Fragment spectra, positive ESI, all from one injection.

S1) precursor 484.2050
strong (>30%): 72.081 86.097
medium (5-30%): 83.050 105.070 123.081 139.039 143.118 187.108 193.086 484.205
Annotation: Low-mass fragments fit 143.118 C7H15N2O+, 139.039 C7H7O3+, 123.081 C8H11O+, 105.070 C8H9+, 86.097 C5H12N+, 83.050 C5H7O+. Often a marker: 86.097 (leucine or isoleucine immonium); isomers are possible. No confident formula. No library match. Eluted at 9.6 min.

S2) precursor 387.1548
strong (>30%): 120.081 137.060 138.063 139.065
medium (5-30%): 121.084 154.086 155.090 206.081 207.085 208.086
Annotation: Low-mass fragments fit 154.086 C8H12NO2+, 120.081 C8H10N+. Often a marker: 120.081 (phenylalanine immonium); isomers are possible. No confident formula. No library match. Eluted at 9.6 min.

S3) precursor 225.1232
strong (>30%): 81.070 [C6H9+ loss of C5H8N2O3] 86.097 [C5H12N+ loss of C6H5NO3] 93.070 [C7H9+ loss of C4H8N2O3] 113.060 [C6H9O2+ loss of C5H8N2O] 131.086 [C10H11+ loss of CH6N2O3] 143.085 145.101 157.101 171.117 185.132
Annotation: Ion formula probably C11H17N2O3+. Estimated probability 0.69. Eluted at 9.7 min.
Ranked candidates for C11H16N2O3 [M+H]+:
  Vinbarbital, CCC=C(C)C1(CC)C(=O)NC(=O)NC1=O 10%
  6-cyclohex-3-enyl-5-nitropiperidin-2-one, O=C1CCC([N+](=O)[O-])C(C2CC=CCC2)N1 4%
  Enallylpropymal, C=CCC1(C(C)C)C(=O)NC(=O)N(C)C1=O 4%
  other 82%

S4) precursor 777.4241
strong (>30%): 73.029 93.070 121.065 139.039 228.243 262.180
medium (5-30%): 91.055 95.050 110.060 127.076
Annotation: Low-mass fragments fit 139.039 C7H7O3+, 127.076 C7H11O2+, 121.065 C8H9O+, 110.060 C6H8NO+, 95.050 C6H7O+, 93.070 C7H9+, 91.055 C7H7+. Often a marker: 91.055 (benzyl or tropylium); isomers are possible. No confident formula. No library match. Eluted at 9.7 min.

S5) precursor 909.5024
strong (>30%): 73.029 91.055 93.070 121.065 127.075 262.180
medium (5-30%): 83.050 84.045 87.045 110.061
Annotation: Low-mass fragments fit 127.075 C7H11O2+, 121.065 C8H9O+, 110.061 C6H8NO+, 93.070 C7H9+, 91.055 C7H7+, 87.045 C4H7O2+, 84.045 C4H6NO+, 83.050 C5H7O+. Often a marker: 91.055 (benzyl or tropylium), 84.045 (glutamate or glutamine fragment); isomers are possible. No confident formula. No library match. Eluted at 9.8 min.

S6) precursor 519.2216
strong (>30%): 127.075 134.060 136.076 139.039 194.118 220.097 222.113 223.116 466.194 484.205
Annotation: Low-mass fragments fit 139.039 C7H7O3+, 136.076 C8H10NO+, 127.075 C7H11O2+. Often a marker: 136.076 (tyrosine immonium); isomers are possible. No confident formula. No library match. Eluted at 9.8 min.

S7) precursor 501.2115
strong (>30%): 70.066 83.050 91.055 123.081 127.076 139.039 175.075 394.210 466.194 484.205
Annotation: Low-mass fragments fit 139.039 C7H7O3+, 127.076 C7H11O2+, 123.081 C8H11O+, 91.055 C7H7+, 83.050 C5H7O+. Often a marker: 91.055 (benzyl or tropylium); isomers are possible. No confident formula. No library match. Eluted at 9.8 min.

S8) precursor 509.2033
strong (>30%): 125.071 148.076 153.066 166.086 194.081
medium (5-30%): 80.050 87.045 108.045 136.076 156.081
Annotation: Low-mass fragments fit 156.081 C11H10N+, 153.066 C7H9N2O2+, 148.076 C9H10NO+, 136.076 C8H10NO+, 125.071 C6H9N2O+, 108.045 C6H6NO+, 87.045 C4H7O2+, 80.050 C5H6N+. Often a marker: 136.076 (tyrosine immonium); isomers are possible. Formula candidates: C26H29N4O7+ 0.44. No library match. Eluted at 9.8 min.

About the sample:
Organism listed for the study: Streptomyces
Mass spectrometer: Q Exactive
Study design: Streptomyces species, including clavulanic acid producers, were grown on solid media and extracted with methanol (M) or PBS. Extracts were compared by untargeted LC-MS/MS to link metabolites to biosynthetic gene clusters. Runs include overexpression and knockout strains versus wild type, several media, environmental samples, media controls and blanks.
Genotype: wild type
Extract: methanol
Title: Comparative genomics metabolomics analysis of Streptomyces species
